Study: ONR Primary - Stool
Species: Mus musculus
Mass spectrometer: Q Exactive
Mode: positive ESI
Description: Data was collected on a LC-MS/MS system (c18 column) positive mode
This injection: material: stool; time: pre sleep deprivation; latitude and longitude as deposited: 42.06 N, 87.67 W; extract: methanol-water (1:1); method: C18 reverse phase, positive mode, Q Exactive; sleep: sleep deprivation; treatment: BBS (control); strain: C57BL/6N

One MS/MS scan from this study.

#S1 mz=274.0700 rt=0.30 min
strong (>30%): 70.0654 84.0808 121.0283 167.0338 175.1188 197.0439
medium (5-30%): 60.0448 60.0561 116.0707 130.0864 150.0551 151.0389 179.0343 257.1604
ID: Formula candidates: C14H12NO5+ (82% of fragment height). Small ions: 130.0864 C6H12NO2+, 116.0707 C5H10NO2+, 84.0808 C5H10N+, 70.0654 C4H8N+, 60.0448 C2H6NO+. Commonly read as 84.0808 (lysine or pipecolate immonium), 70.0654 (proline immonium), though other structures fit.
